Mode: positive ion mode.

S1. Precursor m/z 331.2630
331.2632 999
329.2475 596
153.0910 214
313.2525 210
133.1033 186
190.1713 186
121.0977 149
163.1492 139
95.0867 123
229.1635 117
The ion is C22H35O2+. Eluted at 10.5 min.

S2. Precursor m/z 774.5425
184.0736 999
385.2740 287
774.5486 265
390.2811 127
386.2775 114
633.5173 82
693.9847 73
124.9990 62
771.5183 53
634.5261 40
The ion is C45H77NO7P+. Class: Glycerophospholipids. This scan alone may not settle the call. Eluted at 11.1 min.
Peak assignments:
m/z 774.5486 precursor
m/z 390.2811 C27H36NO+
m/z 184.0736 C5H15NO4P+

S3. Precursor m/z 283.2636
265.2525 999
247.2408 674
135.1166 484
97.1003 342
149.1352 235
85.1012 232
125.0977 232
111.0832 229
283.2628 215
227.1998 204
The ion is C18H35O2+. Eluted at 10.8 min.

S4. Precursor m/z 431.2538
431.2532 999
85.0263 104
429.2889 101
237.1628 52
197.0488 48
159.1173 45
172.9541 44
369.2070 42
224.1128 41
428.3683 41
Low-mass fragments fit 159.1173 C12H15+. Eluted at 9.7 min.

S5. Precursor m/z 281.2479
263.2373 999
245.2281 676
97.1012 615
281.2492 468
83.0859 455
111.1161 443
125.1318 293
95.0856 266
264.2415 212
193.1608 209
The ion is C18H33O2+. This scan alone may not settle the call. Eluted at 10.2 min.
Peak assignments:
m/z 281.2492 precursor
m/z 263.2373 C18H31O+ (loss of H2O)
m/z 245.2281 C18H29+ (loss of 2 H2O)
m/z 97.1012 C7H13+ (loss of C11H20O2)
m/z 95.0856 C7H11+ (loss of C11H22O2)
m/z 83.0859 C6H11+ (loss of C12H22O2)

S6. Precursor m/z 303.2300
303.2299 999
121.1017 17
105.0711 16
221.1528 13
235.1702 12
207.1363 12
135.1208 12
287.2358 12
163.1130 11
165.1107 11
Best ion formula, uncertain: C18H32NaO2+. Eluted at 10.2 min.

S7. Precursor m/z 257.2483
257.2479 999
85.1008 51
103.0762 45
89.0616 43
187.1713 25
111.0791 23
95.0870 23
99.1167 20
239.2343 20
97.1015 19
The ion is C16H33O2+. Eluted at 10.6 min.

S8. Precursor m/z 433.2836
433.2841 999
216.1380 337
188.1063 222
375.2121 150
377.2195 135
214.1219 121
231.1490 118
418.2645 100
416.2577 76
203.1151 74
Best ion formula, uncertain: C28H37N2O2+. This scan alone may not settle the call. Eluted at 11.2 min.

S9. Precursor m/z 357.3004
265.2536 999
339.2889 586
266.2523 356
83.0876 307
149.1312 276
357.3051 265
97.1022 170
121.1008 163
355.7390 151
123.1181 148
A weak lead: MG 18:1, C21H40O4, [M+H]+. Eluted at 10.3 min.

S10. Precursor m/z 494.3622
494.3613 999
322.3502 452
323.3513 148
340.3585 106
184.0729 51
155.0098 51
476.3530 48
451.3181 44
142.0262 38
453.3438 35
The ion is C25H53NO6P+. This scan alone may not settle the call. Eluted at 10.0 min.

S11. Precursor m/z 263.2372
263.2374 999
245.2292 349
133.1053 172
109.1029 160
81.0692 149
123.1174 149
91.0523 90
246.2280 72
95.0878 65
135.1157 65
The ion is C18H31O+. This scan alone may not settle the call. Eluted at 10.2 min.

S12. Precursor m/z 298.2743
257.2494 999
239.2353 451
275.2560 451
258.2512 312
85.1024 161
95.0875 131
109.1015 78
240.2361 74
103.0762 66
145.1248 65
The ion is C18H36NO2+. This scan alone may not settle the call. Eluted at 10.7 min.

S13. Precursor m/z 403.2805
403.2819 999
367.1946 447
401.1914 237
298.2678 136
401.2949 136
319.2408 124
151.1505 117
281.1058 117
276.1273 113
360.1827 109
Best ion formula, uncertain: C23H40NaO4+. Another ion of the same compound would help confirm this. Much of the strong signal is not assigned to this ion. Eluted at 10.0 min.

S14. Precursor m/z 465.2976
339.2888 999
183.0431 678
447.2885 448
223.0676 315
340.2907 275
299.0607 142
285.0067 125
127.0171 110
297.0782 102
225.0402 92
C23H46O7P+; most likely C23H45O7P as [M+H]+. No structure assigned. Eluted at 9.8 min.

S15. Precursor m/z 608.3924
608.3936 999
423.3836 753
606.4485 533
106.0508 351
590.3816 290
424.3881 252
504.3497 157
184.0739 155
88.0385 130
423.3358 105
Likely the lipid LPS 24:1 (C30H58NO9P, [M+H]+). Eluted at 11.1 min.
Peak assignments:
m/z 608.3936 precursor
m/z 590.3816 C30H57NO8P+ (loss of H2O)
m/z 423.3836 C27H51O3+ (loss of C3H8NO6P)
m/z 423.3358 C25H45NO4+•
m/z 184.0739 C5H15NO4P+
m/z 106.0508 C3H8NO3+

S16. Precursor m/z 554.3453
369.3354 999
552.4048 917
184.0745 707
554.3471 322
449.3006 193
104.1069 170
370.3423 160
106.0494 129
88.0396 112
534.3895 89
The ion is C26H53NO9P+. This scan alone may not settle the call. Eluted at 10.0 min.

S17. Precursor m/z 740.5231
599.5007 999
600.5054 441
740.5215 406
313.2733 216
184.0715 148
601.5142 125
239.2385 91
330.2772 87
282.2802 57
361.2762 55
The ion is C41H75NO8P+. Eluted at 10.4 min.

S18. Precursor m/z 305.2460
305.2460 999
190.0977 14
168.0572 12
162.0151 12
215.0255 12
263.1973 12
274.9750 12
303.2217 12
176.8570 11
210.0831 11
The ion is C18H34NaO2+. Another ion of the same compound would help confirm this. Eluted at 10.8 min.

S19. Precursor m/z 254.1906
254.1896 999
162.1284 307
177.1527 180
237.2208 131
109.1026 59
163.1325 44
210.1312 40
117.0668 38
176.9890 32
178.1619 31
Low-mass fragments fit 162.1284 C11H16N+. Eluted at 9.9 min.

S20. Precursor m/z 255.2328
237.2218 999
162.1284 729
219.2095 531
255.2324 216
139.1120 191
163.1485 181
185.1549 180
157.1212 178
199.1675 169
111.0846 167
The ion is C16H31O2+. This scan alone may not settle the call. Eluted at 9.9 min.

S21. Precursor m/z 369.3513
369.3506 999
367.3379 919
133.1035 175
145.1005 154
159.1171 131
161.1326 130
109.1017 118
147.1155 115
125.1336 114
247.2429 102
Candidate ion formulas, none certain: C27H45+ (55% of fragment height). Low-mass fragments fit 161.1326 C12H17+, 159.1171 C12H15+, 125.1336 C9H17+, 109.1017 C8H13+. Eluted at 11.1 min.

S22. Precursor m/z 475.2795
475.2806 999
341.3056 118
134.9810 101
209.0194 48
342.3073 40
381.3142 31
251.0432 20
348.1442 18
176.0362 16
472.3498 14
Likely the lipid LPA 19:0 (C22H45O7P, [M+Na]+). Eluted at 10.5 min.
Peak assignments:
m/z 475.2806 precursor
m/z 341.3056 C21H41O3+ (loss of CH4NaO4P)
m/z 209.0194 C4H11NaO6P+

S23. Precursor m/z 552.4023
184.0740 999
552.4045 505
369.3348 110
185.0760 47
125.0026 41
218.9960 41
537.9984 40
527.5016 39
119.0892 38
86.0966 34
C28H59NO7P+; most likely C28H58NO7P as [M+H]+. No structure assigned. Class: Glycerophospholipids. Eluted at 9.7 min.
Peak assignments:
m/z 552.4045 precursor
m/z 184.0740 C5H15NO4P+
Structure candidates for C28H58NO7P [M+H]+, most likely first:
CCCCCCCCCCCCCCCCOC(C)(C)C(COP(=O)([O-])OCC[N+](C)(C)C)OC(C)=O 0.11
other 0.89

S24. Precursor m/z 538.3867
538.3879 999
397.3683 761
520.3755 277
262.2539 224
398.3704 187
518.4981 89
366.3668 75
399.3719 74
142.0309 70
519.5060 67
Best ion formula, uncertain: C27H57NO7P+. Class: Glycerophospholipids. Eluted at 10.6 min.
Peak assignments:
m/z 538.3879 precursor
m/z 397.3683 C25H49O3+ (loss of C2H8NO4P)
m/z 262.2539 C18H32N+

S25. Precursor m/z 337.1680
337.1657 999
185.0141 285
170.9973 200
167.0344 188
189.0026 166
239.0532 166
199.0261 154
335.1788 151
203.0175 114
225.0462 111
Not annotated. Eluted at 10.3 min.

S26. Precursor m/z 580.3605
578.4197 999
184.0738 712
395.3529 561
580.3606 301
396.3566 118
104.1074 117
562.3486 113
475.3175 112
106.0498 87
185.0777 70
The ion is C28H55NO9P+. Eluted at 10.0 min.
Peak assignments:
m/z 580.3606 precursor
m/z 395.3529 C25H47O3+ (loss of C3H8NO6P)
m/z 184.0738 C5H15NO4P+
m/z 106.0498 C3H8NO3+
m/z 104.1074 C5H14NO+

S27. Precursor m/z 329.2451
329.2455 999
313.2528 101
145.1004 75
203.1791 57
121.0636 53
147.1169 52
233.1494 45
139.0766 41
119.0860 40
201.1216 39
Best ion formula, uncertain: C20H34NaO2+. Eluted at 10.5 min.

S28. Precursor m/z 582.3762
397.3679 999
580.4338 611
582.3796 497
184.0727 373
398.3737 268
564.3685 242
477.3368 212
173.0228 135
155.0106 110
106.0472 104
Neutral losses: H2O to 564.3685. Eluted at 11.0 min.

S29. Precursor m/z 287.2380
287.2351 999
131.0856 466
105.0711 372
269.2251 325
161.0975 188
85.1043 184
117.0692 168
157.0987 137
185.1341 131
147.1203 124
Low-mass fragments fit 131.0856 C10H11+. Eluted at 10.2 min.

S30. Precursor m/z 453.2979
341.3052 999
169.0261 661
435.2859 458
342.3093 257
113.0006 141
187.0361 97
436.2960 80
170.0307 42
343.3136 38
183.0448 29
Best ion formula, uncertain: C22H46O7P+. Another ion of the same compound would help confirm this. Eluted at 10.4 min.
Peak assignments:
m/z 341.3052 C21H41O3+ (loss of CH5O4P)
m/z 169.0261 C4H10O5P+
m/z 113.0006 CH6O4P+

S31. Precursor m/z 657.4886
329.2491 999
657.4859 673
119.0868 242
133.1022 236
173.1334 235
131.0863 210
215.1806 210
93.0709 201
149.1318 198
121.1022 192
The ion at 329.2491 would be the monomer if this is a proton-bound dimer. Low-mass fragments fit 173.1334 C13H17+, 133.1022 C10H13+, 131.0863 C10H11+, 121.1022 C9H13+, 93.0709 C7H9+. Eluted at 10.0 min.

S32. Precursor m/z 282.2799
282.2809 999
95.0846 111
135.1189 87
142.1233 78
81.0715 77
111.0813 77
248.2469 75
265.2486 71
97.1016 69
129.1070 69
The ion is C18H36NO+. Eluted at 10.1 min.

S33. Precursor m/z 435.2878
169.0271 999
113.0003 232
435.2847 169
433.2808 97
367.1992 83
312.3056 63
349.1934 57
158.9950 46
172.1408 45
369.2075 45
C22H44O6P+; most likely C22H43O6P as [M+H]+. No structure assigned. This scan alone may not settle the call. Eluted at 10.7 min.
Peak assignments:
m/z 169.0271 C4H10O5P+
m/z 113.0003 CH6O4P+
Structure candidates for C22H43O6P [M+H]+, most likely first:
CCCCCCCCC=CCCCCCCC=COCC(O)COP(=O)(O)OC (in silico) 0.12
other 0.88

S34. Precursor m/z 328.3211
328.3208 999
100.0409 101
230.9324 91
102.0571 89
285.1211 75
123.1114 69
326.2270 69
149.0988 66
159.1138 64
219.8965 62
Best ion formula, uncertain: C20H42NO2+. Eluted at 10.4 min.

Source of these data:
Organism or sample type: Mus musculus
Acquired on: Bruker impact HD (Q-TOF)
Preparation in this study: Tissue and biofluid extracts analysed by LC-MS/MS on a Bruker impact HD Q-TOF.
This injection: treatment: saline (vehicle control); material: colon; time: embryonic day 17.5
Dataset: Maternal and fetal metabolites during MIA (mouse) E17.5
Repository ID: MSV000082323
